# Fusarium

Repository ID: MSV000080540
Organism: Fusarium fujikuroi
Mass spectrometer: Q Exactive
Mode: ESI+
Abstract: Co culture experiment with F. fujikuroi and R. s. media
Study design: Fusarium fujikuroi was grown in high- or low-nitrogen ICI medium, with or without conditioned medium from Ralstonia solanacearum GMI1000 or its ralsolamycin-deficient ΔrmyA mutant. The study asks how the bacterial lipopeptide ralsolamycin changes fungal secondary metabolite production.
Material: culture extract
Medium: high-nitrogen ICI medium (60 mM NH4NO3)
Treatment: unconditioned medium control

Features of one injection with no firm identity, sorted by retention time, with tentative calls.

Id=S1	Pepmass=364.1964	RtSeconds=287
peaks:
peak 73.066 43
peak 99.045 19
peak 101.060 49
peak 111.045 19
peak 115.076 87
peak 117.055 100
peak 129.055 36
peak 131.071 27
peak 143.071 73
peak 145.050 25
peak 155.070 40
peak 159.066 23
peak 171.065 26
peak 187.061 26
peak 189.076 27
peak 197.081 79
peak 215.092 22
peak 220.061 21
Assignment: Candidate ion formulas, none certain: C16H30NO8+ (score 0.71, explains 87%). If C16H30NO8+: peaks explained: 215.092 C10H15O5+, 197.081 C10H13O4+, 189.076 C8H13O5+, 187.061 C8H11O5+, 171.065 C8H11O4+, 159.066 C7H11O4+, 155.070 C8H11O3+, 145.050 C6H9O4+, 131.071 C6H11O3+, 129.055 C6H9O3+, 117.055 C5H9O3+, 115.076 C6H11O2+, 111.045 C6H7O2+, 101.060 C5H9O2+, 99.045 C5H7O2+, 73.066 C4H9O+.

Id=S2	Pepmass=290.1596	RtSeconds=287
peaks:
peak 73.066 52 = C4H9O+
peak 86.097 16
peak 87.045 7 = C4H7O2+
peak 101.024 6 = C4H5O3+ loss of C9H19NO3
peak 101.060 100 = C5H9O2+ loss of C8H15NO4
peak 102.064 7
peak 103.040 8 = C4H7O3+ loss of C9H17NO3
peak 111.045 22 = C6H7O2+ loss of C7H17NO4
peak 115.076 12 = C6H11O2+ loss of C7H13NO4
peak 117.055 14 = C5H9O3+ loss of C8H15NO3
peak 121.029 13 = C7H5O2+ loss of C6H19NO4
peak 121.102 8 = C9H13+ loss of C4H11NO6
peak 129.055 53 = C6H9O3+ loss of C7H15NO3
peak 143.071 28
peak 160.133 8 = C8H18NO2+ loss of C5H6O4
peak 171.065 15 = C8H11O4+ loss of C5H13NO2
peak 172.097 18 = C8H14NO3+ loss of C5H10O3
peak 173.081 18 = C8H13O4+ loss of C5H11NO2
Assignment: Likely formula C13H20O6 ([M+NH4]+, ion C13H24NO6+). Confidence 0.82.

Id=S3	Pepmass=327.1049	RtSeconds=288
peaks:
peak 73.066 12 = C4H9O+
peak 101.060 13 = C5H9O2+
peak 107.050 14 = C7H7O+
peak 111.045 17 = C6H7O2+
peak 115.076 23 = C6H11O2+
peak 117.055 14 = C5H9O3+
peak 121.029 9 = C7H5O2+
peak 129.055 56 = C6H9O3+ loss of C7H11NaO5
peak 145.050 9 = C6H9O4+ loss of C7H11NaO4
peak 169.047 9 = C6H10NaO4+ loss of C7H10O4
peak 181.086 7 = C10H13O3+ loss of C3H7NaO5
peak 185.043 8 = C6H10NaO5+ loss of C7H10O3
peak 227.053 9 = C8H12NaO6+ loss of C5H8O2
peak 237.073 10 = C10H14NaO5+ loss of C3H6O3
peak 255.084 12 = C10H16NaO6+ loss of C3H4O2
peak 263.091 8
peak 325.090 8
peak 327.106 100 = C13H20NaO8+ precursor
Assignment: Tentatively Pentaerythritol tetraacetate, CC(=O)OCC(COC(C)=O)(COC(C)=O)COC(C)=O (C13H20O8, [M+Na]+). Confidence 0.51.

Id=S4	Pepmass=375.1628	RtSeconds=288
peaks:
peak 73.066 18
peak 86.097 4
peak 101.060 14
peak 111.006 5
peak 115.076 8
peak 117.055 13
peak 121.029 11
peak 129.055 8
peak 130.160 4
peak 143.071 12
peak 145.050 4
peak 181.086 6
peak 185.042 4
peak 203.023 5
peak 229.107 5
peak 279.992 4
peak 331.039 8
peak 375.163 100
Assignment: Small ions: 130.160 C8H20N+, 129.055 C6H9O3+, 117.055 C5H9O3+, 115.076 C6H11O2+, 101.060 C5H9O2+, 86.097 C5H12N+.

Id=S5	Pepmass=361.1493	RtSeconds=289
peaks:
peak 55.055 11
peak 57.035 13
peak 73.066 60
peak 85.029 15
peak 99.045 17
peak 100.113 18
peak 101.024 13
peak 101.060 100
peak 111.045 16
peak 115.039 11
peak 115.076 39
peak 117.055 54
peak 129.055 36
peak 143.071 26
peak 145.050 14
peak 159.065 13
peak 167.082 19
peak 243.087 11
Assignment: Small ions: 129.055 C6H9O3+, 117.055 C5H9O3+, 115.076 C6H11O2+, 115.039 C5H7O3+, 111.045 C6H7O2+, 101.060 C5H9O2+, 101.024 C4H5O3+, 100.113 C6H14N+, 99.045 C5H7O2+, 85.029 C4H5O2+.

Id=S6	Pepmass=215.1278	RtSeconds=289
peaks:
peak 57.035 7 = C3H5O+ loss of C8H14O3
peak 71.050 11 = C4H7O+ loss of C7H12O3
peak 73.066 36 = C4H9O+ loss of C7H10O3
peak 87.045 5 = C4H7O2+ loss of C7H12O2
peak 97.066 5 = C6H9O+ loss of C5H10O3
peak 99.045 4 = C5H7O2+ loss of C6H12O2
peak 101.024 7 = C4H5O3+ loss of C7H14O
peak 101.060 100 = C5H9O2+ loss of C6H10O2
peak 102.064 6
peak 111.044 14 = C6H7O2+ loss of C5H12O2
peak 115.040 4 = C5H7O3+ loss of C6H12O
peak 115.076 89 = C6H11O2+ loss of C5H8O2
peak 116.079 7
peak 117.055 16 = C5H9O3+ loss of C6H10O
peak 129.055 21 = C6H9O3+ loss of C5H10O
peak 145.050 41 = C6H9O4+ loss of C5H10
peak 155.070 12 = C8H11O3+ loss of C3H8O
peak 173.081 30 = C8H13O4+ loss of C3H6
Assignment: Best ion formula, uncertain: C11H19O4+. Confidence 0.53.

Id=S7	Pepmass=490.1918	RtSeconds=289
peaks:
peak 73.066 16 = C4H9O+
peak 101.060 4
peak 107.050 100 = C7H7O+
peak 108.053 8
peak 115.076 7 = C6H11O2+
peak 117.055 33 = C5H9O3+
peak 120.081 3
peak 123.045 5 = C7H7O2+
peak 135.045 3
peak 145.050 6 = C6H9O4+
peak 151.039 38 = C8H7O3+
peak 152.042 4
peak 161.024 3
peak 179.034 3
peak 187.061 6 = C8H11O5+
peak 223.096 3
peak 247.144 6
peak 251.091 7 = C13H15O5+
Assignment: Best ion formula, uncertain: C21H32NO12+. Confidence 0.56.

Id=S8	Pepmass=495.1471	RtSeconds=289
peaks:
peak 73.066 3
peak 101.061 5 = C5H9O2+
peak 111.006 10 = C3H4NaO3+
peak 115.076 7 = C6H11O2+
peak 117.055 14 = C5H9O3+
peak 121.029 4
peak 139.037 5 = C5H8NaO3+
peak 143.070 4
peak 183.063 13 = C7H12NaO4+
peak 185.042 6 = C6H10NaO5+
peak 227.053 100 = C8H12NaO6+
peak 228.056 10
peak 245.063 8 = C8H14NaO7+
peak 273.073 4
peak 291.084 14 = C13H16NaO6+
peak 333.094 3
peak 379.100 13 = C16H20NaO9+ loss of C5H8O3
peak 495.143 15 = C21H28NaO12+ precursor
Assignment: Likely formula C21H28O12 ([M+Na]+, ion C21H28NaO12+). Confidence 0.84.
